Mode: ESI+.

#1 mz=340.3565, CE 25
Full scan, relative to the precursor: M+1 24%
1) 81.0699;5 <C6H9+>
2) 88.0760;11 <C4H10NO+>
3) 102.0918;7 <C5H12NO+>
4) 340.3564;999 <precursor>
Call: Ion formula probably C22H46NO+. Estimated probability 0.51. Eluted at 470 s.
Possible structures for C22H45NO [M+H]+ (probability): 4-octadecylmorpholine, CCCCCCCCCCCCCCCCCCN1CCOCC1: 0.13; Docosanamide, CCCCCCCCCCCCCCCCCCCCCC(N)=O: 0.04; 4-(16-methylheptadecyl)morpholine, CC(C)CCCCCCCCCCCCCCCN1CCOCC1: 0.04; other: 0.79

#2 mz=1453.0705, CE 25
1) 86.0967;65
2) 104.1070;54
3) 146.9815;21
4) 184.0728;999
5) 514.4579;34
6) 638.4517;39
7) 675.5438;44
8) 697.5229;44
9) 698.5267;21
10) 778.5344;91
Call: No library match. No confident formula. Low-mass fragments fit 104.1070 C5H14NO+, 86.0967 C5H12N+. Eluted at 471 s.

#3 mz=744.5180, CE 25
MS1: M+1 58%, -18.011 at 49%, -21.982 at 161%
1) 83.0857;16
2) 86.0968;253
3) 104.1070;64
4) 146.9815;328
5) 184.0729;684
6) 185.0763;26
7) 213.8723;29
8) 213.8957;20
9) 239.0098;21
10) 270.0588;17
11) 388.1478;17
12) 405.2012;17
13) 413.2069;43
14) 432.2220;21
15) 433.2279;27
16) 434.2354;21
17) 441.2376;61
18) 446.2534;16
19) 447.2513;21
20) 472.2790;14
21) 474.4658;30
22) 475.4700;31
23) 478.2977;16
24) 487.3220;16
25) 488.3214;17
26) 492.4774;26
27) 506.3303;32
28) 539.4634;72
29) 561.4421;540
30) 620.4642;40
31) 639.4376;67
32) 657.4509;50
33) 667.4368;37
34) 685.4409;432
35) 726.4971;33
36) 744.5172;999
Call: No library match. No confident formula. Low-mass fragments fit 104.1070 C5H14NO+, 86.0968 C5H12N+. Eluted at 470 s.

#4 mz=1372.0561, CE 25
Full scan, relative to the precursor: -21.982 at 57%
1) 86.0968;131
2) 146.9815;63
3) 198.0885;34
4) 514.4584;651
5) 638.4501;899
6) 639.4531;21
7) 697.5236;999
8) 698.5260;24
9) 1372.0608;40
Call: Ion formula C74H150N4NaO12P2+; adduct and structure open. Another ion of the same compound would help confirm this. Some main peaks are unassigned, so the spectrum may be mixed. Eluted at 469 s.

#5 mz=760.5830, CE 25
1) 86.0968;116 <C5H12N+>
2) 104.1071;51 <C5H14NO+>
3) 184.0729;999 <C5H15NO4P+>
4) 416.1859;67
5) 417.1896;63
6) 444.2183;92
7) 445.2209;109
8) 475.4684;24
9) 476.2636;28
10) 503.2900;22
11) 504.2936;39
12) 619.4595;21
13) 625.4096;75
14) 655.4191;94
15) 701.4258;80
Call: Likely formula C42H82NO8P ([M+H]+, ion C42H83NO8P+). Likely class: Glycerophospholipids. Estimated probability 0.99. The spectrum may be mixed. Eluted at 469 s.

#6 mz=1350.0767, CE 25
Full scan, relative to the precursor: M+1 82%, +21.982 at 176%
1) 86.0967;33
2) 104.1071;23
3) 184.0728;999 <C5H15NO4P+>
4) 675.5421;84
Call: Likely the lipid SM 32:1;O2 (C37H75N2O6P, [2M+H]+). Another ion of the same compound would help confirm this. Estimated probability 0.77. Eluted at 469 s.

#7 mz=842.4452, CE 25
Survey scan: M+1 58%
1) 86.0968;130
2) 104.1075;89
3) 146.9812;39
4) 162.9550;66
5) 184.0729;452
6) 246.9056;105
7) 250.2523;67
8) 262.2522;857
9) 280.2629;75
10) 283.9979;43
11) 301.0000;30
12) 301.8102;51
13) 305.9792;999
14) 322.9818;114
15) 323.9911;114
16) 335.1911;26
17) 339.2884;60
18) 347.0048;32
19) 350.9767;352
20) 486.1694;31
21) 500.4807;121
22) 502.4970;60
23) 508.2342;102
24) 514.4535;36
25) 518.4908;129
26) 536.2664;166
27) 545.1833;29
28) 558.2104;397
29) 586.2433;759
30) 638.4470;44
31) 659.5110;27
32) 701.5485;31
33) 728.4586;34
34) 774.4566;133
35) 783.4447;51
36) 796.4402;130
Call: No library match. No confident formula. Neutral losses: CH2O2 to 796.4402. Low-mass fragments fit 104.1075 C5H14NO+, 86.0968 C5H12N+. Eluted at 471 s.

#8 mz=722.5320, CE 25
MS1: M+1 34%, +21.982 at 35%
1) 81.0702;23
2) 86.0968;42 <C5H12N+>
3) 184.0728;999 <C5H15NO4P+>
4) 539.4431;48 <C29H64O6P+>
5) 663.4347;54
6) 722.5267;108 <precursor>
Call: A weak lead: PC 30:0;O, C38H76NO9P, [M+H]+. Estimated probability 0.73. Eluted at 467 s.

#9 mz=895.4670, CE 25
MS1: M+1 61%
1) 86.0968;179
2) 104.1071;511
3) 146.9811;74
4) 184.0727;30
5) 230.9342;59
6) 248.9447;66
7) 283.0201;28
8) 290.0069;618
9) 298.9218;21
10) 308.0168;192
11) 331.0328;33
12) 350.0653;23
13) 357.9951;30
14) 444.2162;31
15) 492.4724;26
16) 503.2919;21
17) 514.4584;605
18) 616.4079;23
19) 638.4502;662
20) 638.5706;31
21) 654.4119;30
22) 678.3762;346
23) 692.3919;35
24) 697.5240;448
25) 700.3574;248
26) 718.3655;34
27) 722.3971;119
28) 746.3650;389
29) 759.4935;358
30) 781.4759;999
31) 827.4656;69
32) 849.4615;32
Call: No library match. No confident formula. Low-mass fragments fit 104.1071 C5H14NO+, 86.0968 C5H12N+. Eluted at 469 s.

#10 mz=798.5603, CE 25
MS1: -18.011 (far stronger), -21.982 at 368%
1) 86.0968;145 <C5H12N+>
2) 104.1074;31
3) 146.9815;172 <C2H5NaO4P+>
4) 184.0730;238
5) 305.9794;74
6) 306.9810;35
7) 339.2887;86 <C21H39O3+>
8) 614.5076;20
9) 615.4965;999 <C37H68NaO5+>
10) 739.4884;333 <C39H73NaO9P+ loss of C3H9N>
11) 798.5670;304 <precursor>
Call: Likely formula C42H82NO9P ([M+Na]+, ion C42H82NNaO9P+). Estimated probability 0.73. Eluted at 472 s.

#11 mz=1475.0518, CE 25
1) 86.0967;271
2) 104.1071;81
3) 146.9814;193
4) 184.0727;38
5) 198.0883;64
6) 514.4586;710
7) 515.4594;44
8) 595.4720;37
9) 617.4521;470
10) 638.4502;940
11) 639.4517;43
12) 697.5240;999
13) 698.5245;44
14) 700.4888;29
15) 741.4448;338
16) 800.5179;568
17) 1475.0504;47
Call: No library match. No confident formula. Low-mass fragments fit 104.1071 C5H14NO+, 86.0967 C5H12N+. Eluted at 471 s.

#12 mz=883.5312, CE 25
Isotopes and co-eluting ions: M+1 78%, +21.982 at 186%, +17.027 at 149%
1) 79.0547;46 <C6H7+>
2) 81.0703;77 <C6H9+>
3) 85.1016;37
4) 86.0967;79
5) 91.0545;62 <C7H7+>
6) 93.0702;54 <C7H9+>
7) 95.0859;93 <C7H11+>
8) 97.1014;34
9) 104.1072;55
10) 105.0703;40 <C8H9+>
11) 107.0857;51 <C8H11+>
12) 109.1014;53 <C8H13+>
13) 119.0859;48 <C9H11+>
14) 121.1013;42 <C9H13+>
15) 129.0700;40
16) 131.0850;59 <C10H11+>
17) 133.1009;40 <C10H13+>
18) 145.1009;35
19) 146.9815;144
20) 171.1167;34
21) 184.0732;50
22) 239.2371;57 <C16H31O+>
23) 269.2262;43 <C20H29+>
24) 283.0187;46
25) 293.2242;87 <C15H34O3P+>
26) 311.2359;79
27) 313.2725;390
28) 367.2585;76
29) 517.4214;46
30) 518.4242;49
31) 623.5017;999
32) 641.4122;48
33) 642.4183;49
34) 700.4896;81
35) 701.4908;126 <C42H70O6P+>
36) 815.4779;43
Call: Likely the lipid PI 38:6 (C47H79O13P, [M+H]+). Estimated probability 0.74. Eluted at 473 s.

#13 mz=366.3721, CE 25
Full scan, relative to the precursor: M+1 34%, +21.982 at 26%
1) 81.0703;104 <C6H9+>
2) 83.0859;157 <C6H11+>
3) 85.1015;66 <C6H13+>
4) 86.0604;31 <C4H8NO+>
5) 95.0857;124 <C7H11+>
6) 97.0653;37 <C6H9O+>
7) 97.1014;182 <C7H13+>
8) 100.0759;45 <C5H10NO+>
9) 107.0857;38 <C8H11+>
10) 109.1012;98 <C8H13+>
11) 111.0805;50 <C7H11O+>
12) 111.1169;130 <C8H15+>
13) 114.0914;77 <C6H12NO+>
14) 121.1012;80 <C9H13+>
15) 123.1167;54 <C9H15+>
16) 125.0961;40 <C8H13O+>
17) 125.1323;57 <C9H17+>
18) 128.1068;64 <C7H14NO+>
19) 135.1166;100 <C10H15+>
20) 137.1320;35 <C10H17+>
21) 139.1118;35 <C9H15O+>
22) 142.1221;49 <C8H16NO+>
23) 149.1320;82 <C11H17+>
24) 156.1378;31 <C9H18NO+>
25) 163.1477;56 <C12H19+>
26) 170.1539;29 <C10H20NO+>
27) 177.1632;35 <C13H21+>
28) 198.1848;31 <C12H24NO+>
29) 212.2007;35 <C13H26NO+>
30) 226.2164;31 <C14H28NO+>
31) 240.2318;32 <C15H30NO+>
32) 268.2628;28 <C17H34NO+ loss of C7H14>
33) 282.2791;28 <C18H36NO+ loss of C6H12>
34) 331.3351;231 <C24H43+ loss of H2O + NH3>
35) 349.3458;312 <C24H45O+ loss of NH3>
36) 366.3724;999 <precursor>
Call: A weak lead: FA 24:1 amide, C24H47NO, [M+H]+. Estimated probability 0.54. Eluted at 467 s.

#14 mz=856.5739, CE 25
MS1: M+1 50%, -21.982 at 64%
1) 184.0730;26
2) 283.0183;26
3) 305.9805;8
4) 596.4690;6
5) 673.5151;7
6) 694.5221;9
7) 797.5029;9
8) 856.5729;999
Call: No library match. No confident formula. Neutral losses: C3H9N to 797.5029, C6H10O5 to 694.5221. Eluted at 472 s.

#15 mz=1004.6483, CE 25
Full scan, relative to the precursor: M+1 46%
1) 85.0287;31
2) 91.0392;24
3) 145.0490;22
4) 250.2523;81 <C17H32N+>
5) 256.2627;34
6) 262.2522;999 <C18H32N+>
7) 280.2628;103 <C18H34NO+>
8) 488.4808;35
9) 500.4814;162 <C34H62NO+>
10) 502.4973;77 <C34H64NO+>
11) 518.4921;245 <C34H64NO2+>
12) 680.5457;32
13) 842.5952;46
14) 1004.6490;232 <precursor>
Call: Ion formula probably C52H94NO17+. Another ion of the same compound would help confirm this. Estimated probability 0.86. Eluted at 467 s.

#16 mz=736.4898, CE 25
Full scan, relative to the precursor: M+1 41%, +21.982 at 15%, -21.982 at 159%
1) 79.0546;41 <C6H7+>
2) 81.0702;76 <C6H9+>
3) 83.0860;36
4) 86.0969;52 <C5H12N+>
5) 91.0545;49 <C7H7+>
6) 93.0701;52 <C7H9+>
7) 95.0859;77 <C7H11+>
8) 97.1016;35
9) 104.1071;39
10) 105.0700;26
11) 107.0857;36
12) 109.1012;42 <C8H13+>
13) 111.1167;21
14) 117.0696;33
15) 119.0856;39
16) 121.1010;71 <C9H13+>
17) 131.0856;47 <C10H11+>
18) 133.1008;28
19) 135.1165;49 <C10H15+>
20) 145.1008;35
21) 146.9812;24
22) 149.1322;21
23) 159.1169;35
24) 184.0729;861 <C5H15NO4P+>
25) 201.1630;41 <C15H21+>
26) 237.2207;55 <C16H29O+>
27) 311.2573;500 <C19H35O3+>
28) 328.2622;33
29) 365.2660;25
30) 438.2149;25
31) 553.4233;38
32) 595.4707;999
Call: Ion formula C41H71NO8P+; adduct and structure open. Likely class: Glycerophospholipids. Estimated probability 1.00. Eluted at 468 s.

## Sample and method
Source: Homo sapiens
Mass spectrometer: ABI Sciex 6600 TripleTOF
Genotype: wild type
Strain: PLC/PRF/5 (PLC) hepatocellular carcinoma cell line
Material: Cultured cells
Sample: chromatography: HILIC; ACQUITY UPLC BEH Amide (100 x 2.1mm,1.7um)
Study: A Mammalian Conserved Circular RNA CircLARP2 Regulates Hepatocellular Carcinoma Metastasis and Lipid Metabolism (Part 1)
